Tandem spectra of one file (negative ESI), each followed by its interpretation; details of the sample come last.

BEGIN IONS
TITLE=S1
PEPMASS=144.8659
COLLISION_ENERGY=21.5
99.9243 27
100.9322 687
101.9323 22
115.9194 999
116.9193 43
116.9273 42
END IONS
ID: Likely inorganic or metal-containing ion. Estimated probability 0.80. The spectrum may be mixed. tR 2417 s.

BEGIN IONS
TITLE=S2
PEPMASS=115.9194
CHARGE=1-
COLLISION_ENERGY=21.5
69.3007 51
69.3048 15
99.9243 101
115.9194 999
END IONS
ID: Likely inorganic or metal-containing ion. This scan alone may not settle the call. Estimated probability 0.78. tR 2417 s.

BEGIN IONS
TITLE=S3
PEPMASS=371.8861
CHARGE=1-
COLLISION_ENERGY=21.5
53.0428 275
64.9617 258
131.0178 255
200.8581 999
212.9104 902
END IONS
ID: Likely inorganic or metal-containing ion. Estimated probability 0.65. tR 2418 s.

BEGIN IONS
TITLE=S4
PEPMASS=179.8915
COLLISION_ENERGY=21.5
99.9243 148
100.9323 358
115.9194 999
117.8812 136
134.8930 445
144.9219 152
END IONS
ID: Likely inorganic or metal-containing ion. Estimated probability 0.80. tR 2418 s.

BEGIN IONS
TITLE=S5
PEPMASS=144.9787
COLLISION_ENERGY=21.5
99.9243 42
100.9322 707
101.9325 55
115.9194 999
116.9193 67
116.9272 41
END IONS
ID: Likely inorganic or metal-containing ion. Estimated probability 0.80. The spectrum may be mixed. tR 2418 s.

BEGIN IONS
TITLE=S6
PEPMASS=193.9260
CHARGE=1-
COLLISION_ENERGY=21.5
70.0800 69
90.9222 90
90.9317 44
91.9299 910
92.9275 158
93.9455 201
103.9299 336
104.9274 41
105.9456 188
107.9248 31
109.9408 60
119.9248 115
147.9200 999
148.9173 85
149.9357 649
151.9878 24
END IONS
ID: Likely inorganic or metal-containing ion. Estimated probability 0.80. tR 2418 s.

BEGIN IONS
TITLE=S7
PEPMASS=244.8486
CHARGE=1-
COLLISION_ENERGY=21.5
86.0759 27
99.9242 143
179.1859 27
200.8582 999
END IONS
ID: Likely inorganic or metal-containing ion. Estimated probability 0.65. tR 2418 s.

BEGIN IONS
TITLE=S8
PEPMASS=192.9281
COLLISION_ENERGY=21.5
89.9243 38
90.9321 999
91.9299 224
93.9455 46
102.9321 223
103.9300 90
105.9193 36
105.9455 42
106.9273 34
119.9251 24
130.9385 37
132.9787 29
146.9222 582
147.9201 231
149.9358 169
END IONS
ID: Likely inorganic or metal-containing ion. Estimated probability 0.80. tR 2418 s.

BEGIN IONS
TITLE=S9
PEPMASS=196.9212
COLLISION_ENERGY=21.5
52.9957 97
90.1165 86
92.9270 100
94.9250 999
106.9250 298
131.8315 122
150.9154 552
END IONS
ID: Likely inorganic or metal-containing ion. This scan alone may not settle the call. Estimated probability 0.78. tR 2419 s.

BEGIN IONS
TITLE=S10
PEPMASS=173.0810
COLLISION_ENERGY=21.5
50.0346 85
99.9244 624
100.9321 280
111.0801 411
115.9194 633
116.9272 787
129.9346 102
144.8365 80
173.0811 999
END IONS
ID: Likely inorganic or metal-containing ion. Estimated probability 0.80. tR 2421 s.

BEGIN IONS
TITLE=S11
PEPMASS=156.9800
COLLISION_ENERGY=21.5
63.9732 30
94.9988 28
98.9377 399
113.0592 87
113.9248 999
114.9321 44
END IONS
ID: Likely inorganic or metal-containing ion. Estimated probability 0.80. tR 2422 s.

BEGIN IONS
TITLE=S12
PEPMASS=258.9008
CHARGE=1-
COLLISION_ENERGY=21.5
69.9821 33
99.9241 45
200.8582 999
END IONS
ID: Likely inorganic or metal-containing ion. This scan alone may not settle the call. Estimated probability 0.78. tR 2424 s.

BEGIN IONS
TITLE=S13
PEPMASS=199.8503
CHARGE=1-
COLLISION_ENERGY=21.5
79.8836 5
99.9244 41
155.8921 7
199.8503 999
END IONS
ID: Likely inorganic or metal-containing ion. This scan alone may not settle the call. Estimated probability 0.78. tR 2425 s.

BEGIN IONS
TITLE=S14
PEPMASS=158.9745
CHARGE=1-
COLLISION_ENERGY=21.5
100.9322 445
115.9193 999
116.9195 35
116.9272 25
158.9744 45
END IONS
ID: Likely inorganic or metal-containing ion. Estimated probability 0.80. tR 2425 s.

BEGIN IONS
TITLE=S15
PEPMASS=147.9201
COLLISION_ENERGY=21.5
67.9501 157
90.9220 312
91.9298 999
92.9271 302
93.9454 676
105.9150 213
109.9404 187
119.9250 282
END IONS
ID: Likely inorganic or metal-containing ion. Estimated probability 0.80. tR 2425 s.

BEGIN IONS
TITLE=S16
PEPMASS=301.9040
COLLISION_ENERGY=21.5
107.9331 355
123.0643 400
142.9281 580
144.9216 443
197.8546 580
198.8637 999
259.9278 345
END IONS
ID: Likely inorganic or metal-containing ion. Estimated probability 0.65. tR 2425 s.

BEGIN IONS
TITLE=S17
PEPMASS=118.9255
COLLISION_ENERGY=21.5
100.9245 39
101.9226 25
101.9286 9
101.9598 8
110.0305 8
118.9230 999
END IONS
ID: Likely inorganic or metal-containing ion. Estimated probability 0.65. tR 2426 s.

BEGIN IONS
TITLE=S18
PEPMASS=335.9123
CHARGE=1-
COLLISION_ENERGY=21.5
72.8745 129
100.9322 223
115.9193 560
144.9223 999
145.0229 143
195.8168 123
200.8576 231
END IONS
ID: Likely inorganic or metal-containing ion. Estimated probability 0.80. tR 2426 s.

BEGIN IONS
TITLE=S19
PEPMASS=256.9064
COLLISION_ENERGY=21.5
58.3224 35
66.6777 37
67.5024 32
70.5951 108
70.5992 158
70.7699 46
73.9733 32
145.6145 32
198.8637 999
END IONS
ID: Likely inorganic or metal-containing ion. This scan alone may not settle the call. Estimated probability 0.78. tR 2426 s.

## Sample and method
Organism or sample type: Solanum lycopersicum
Mass spectrometer: Thermo Q Exactive Plus Orbitrap
Sample metadata: material: roots; extract: isopropanol/chloroform/methanol lipid extraction; method: C30 reversed phase, negative mode; strain: Moneymaker; treatment: hypoxia (48 h waterlogging)
Title: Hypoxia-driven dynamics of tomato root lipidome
